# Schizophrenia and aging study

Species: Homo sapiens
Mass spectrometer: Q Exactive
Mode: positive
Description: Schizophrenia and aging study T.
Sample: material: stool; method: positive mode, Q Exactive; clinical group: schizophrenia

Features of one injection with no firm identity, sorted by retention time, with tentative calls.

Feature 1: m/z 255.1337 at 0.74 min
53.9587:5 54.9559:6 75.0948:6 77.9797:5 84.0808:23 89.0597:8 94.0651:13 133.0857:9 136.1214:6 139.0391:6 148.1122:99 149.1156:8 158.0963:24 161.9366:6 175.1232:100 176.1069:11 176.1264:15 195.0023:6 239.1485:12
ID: [M+H]+ of C12H18N2O4; best candidate, uncertain: pyrraline, NC(CCCCn1c(C=O)ccc1CO)C(=O)O. Class: Carboxylic acids and derivatives.
Peak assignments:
  176.1069 = C11H14NO+
  175.1232 = C11H15N2+
  158.0963 = C11H12N+
  148.1122 = C10H14N+
  139.0391 = C7H7O3+
  133.0857 = C6H13O3+
  94.0651 = C6H8N+
  89.0597 = C4H9O2+
  84.0808 = C5H10N+
Possible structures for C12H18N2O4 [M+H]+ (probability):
  54% pyrraline, NC(CCCCn1c(C=O)ccc1CO)C(=O)O
  46% other

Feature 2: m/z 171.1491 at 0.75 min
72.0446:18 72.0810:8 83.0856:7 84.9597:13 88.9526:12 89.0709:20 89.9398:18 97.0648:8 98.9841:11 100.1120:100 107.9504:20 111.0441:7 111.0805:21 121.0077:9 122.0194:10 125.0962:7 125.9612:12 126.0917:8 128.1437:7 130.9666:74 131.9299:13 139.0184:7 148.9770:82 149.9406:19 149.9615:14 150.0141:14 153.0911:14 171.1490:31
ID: Ion formula probably C9H19N2O+. Much of the strong signal is not assigned to this ion.

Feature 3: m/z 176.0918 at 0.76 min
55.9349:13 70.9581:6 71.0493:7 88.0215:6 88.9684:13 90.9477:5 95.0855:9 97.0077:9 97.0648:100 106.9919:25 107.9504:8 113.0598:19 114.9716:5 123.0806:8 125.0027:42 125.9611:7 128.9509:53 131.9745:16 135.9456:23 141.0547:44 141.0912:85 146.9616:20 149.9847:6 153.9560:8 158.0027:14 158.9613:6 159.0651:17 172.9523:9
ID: Ion formula C7H14NO4+; adduct and structure open. Much of the strong signal is not assigned to this ion.

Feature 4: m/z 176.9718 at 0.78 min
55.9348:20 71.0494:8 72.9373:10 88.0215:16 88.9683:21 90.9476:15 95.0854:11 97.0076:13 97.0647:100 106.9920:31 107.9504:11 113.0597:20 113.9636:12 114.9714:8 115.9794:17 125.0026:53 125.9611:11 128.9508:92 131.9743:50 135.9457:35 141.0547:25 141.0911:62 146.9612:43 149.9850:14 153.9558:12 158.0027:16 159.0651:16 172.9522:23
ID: Reads as inorganic or metal-containing ion.

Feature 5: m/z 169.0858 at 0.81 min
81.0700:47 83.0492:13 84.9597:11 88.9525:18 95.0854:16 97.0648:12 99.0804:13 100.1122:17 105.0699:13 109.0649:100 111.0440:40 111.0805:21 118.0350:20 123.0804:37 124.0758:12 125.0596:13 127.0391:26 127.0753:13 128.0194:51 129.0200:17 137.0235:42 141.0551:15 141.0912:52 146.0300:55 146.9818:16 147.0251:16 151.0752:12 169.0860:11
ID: C9H13O3+; most likely C9H12O3 as [M+H]+. No structure assigned.
Peak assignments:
  169.0860 = C9H13O3+ precursor
  151.0752 = C9H11O2+
  141.0912 = C8H13O2+
  141.0551 = C7H9O3+
  127.0753 = C7H11O2+
  127.0391 = C6H7O3+
  125.0596 = C7H9O2+
  123.0804 = C8H11O+
  111.0805 = C7H11O+
  111.0440 = C6H7O2+
  109.0649 = C7H9O+
  105.0699 = C8H9+
  99.0804 = C6H11O+
  97.0648 = C6H9O+
  95.0854 = C7H11+
  83.0492 = C5H7O+
  81.0700 = C6H9+
Possible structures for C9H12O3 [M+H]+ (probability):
  12% 3,5-dimethyl-5-(2-oxopropyl)furan-2-one, CC(=O)CC1(C)C=C(C)C(=O)O1
  8% 3-methyl-2-(3-oxobutyl)-2H-furan-5-one, CC(=O)CCC1OC(=O)C=C1C
  7% CC(=O)CCC1=C(C)COC1=O (in silico)
  3% CC(=O)CC1OC(=O)C(C)=C1C (in silico)
  70% other

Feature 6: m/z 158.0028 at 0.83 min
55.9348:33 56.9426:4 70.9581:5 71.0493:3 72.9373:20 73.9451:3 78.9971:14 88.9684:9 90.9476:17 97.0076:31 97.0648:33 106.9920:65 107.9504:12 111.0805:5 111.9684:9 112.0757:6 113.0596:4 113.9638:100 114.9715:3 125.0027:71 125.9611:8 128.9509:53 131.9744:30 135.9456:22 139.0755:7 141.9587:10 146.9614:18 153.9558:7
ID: Reads as iron adduct ion (FeC5H10O2+).

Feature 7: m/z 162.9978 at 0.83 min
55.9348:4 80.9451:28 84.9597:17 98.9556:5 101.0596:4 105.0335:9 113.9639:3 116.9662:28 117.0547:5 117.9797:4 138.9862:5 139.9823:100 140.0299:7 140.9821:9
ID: Reads as inorganic or metal-containing ion.

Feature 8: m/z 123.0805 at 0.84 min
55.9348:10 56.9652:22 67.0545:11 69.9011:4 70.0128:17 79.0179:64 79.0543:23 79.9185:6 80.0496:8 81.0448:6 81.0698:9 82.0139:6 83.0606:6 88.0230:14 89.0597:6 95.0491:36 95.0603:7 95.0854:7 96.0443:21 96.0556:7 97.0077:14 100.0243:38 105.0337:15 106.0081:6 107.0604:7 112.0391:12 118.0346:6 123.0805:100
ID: C8H11O+; most likely C8H10O as [M+H]+. No structure assigned.

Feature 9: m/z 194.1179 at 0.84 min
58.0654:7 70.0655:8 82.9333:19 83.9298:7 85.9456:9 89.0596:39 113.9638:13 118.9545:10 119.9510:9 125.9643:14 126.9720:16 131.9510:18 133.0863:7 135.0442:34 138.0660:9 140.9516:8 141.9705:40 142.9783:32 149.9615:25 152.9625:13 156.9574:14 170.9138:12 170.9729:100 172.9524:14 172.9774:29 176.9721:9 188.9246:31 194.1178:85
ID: Ion formula probably C11H16NO2+. A better scan would help confirm this. Much of the strong signal is not assigned to this ion.

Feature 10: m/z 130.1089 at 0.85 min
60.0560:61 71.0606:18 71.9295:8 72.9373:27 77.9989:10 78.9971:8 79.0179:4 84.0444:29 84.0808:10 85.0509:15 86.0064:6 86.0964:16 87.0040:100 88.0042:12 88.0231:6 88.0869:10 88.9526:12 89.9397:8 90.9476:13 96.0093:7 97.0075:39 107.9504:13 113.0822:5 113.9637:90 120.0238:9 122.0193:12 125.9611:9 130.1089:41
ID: C4H12N5+; most likely C4H11N5 as [M+H]+. No structure assigned. Much of the strong signal is not assigned to this ion.

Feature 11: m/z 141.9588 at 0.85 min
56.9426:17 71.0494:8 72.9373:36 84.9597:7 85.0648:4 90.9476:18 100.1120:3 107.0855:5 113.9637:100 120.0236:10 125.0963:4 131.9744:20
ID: Reads as inorganic or metal-containing ion.

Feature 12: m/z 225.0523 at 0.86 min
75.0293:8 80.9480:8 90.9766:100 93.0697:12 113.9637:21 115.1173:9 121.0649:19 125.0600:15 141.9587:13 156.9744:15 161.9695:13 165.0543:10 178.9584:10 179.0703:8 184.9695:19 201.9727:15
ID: Ion formula probably C12H10NaO3+. This ion alone may not settle the call.

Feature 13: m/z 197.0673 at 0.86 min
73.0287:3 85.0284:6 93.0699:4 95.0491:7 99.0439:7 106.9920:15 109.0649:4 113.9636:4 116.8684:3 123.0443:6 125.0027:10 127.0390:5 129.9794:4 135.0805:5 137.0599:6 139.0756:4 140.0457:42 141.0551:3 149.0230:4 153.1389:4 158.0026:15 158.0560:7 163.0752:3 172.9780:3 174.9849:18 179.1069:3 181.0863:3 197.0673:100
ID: Ion formula C7H9N4O3+; adduct and structure open. A better scan would help confirm this.

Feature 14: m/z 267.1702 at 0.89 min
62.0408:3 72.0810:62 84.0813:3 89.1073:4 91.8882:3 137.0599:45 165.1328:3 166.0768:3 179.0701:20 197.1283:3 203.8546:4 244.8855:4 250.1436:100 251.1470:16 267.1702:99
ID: [M+H]+ of C14H22N2O3, probably COc1cc(CCC(=O)NCCCCN)ccc1O. Class: Phenols.
Peak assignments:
  267.1702 = C14H23N2O3+ precursor
  250.1436 = C14H20NO3+
  179.0701 = C10H11O3+ from *C(=O)CCc1ccc(O)c(OC)c1
  137.0599 = C8H9O2+ from *Cc1ccc(O)c(OC)c1
  89.1073 = C4H13N2+ from *NCCCCN
  72.0810 = C4H10N+ from *CCCCN
Possible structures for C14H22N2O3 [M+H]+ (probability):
  75% COc1cc(CCC(=O)NCCCCN)ccc1O
  25% other

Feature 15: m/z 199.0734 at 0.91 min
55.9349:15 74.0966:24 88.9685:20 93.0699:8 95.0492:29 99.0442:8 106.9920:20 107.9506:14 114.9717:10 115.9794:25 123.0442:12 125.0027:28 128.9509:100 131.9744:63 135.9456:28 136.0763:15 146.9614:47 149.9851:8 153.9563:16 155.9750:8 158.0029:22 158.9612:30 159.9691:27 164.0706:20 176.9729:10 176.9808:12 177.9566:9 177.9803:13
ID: Reads as calcium adduct ion (CaC5H16N2O2Na+).

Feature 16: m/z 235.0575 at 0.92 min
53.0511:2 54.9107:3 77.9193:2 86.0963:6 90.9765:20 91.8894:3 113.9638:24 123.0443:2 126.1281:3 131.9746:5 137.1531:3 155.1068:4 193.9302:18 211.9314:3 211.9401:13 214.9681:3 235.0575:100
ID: Reads as inorganic or metal-containing ion. A better scan would help confirm this.

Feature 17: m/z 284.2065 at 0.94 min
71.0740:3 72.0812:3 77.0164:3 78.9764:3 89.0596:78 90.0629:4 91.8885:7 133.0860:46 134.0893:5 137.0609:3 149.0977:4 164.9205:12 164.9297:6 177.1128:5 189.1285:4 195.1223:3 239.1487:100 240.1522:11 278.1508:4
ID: [M+NH4]+ of C12H26O6; best candidate, uncertain: 3,6,9,12,15-Pentaoxaheptadecan-1-ol, CCOCCOCCOCCOCCOCCO. Class: Organooxygen compounds. A better scan would help confirm this.
Peak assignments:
  239.1487 = C10H23O6+
  133.0860 = C6H13O3+
  89.0596 = C4H9O2+
Possible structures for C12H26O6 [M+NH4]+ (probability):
  50% 3,6,9,12,15-Pentaoxaheptadecan-1-ol, CCOCCOCCOCCOCCOCCO
  50% other

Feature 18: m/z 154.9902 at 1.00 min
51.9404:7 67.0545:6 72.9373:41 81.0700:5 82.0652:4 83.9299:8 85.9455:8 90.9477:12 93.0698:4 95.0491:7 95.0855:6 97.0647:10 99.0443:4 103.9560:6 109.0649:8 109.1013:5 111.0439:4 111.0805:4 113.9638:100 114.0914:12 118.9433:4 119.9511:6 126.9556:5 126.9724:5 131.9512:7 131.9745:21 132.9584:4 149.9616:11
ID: Reads as inorganic or metal-containing ion.

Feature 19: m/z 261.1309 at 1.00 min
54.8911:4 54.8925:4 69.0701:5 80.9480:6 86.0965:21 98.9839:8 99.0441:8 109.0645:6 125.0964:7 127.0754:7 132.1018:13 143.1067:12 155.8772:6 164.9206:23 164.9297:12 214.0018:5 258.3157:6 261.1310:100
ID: Low-mass fragments fit 132.1018 C6H14NO2+, 125.0964 C8H13O+, 109.0645 C7H9O+, 86.0965 C5H12N+, 69.0701 C5H9+.
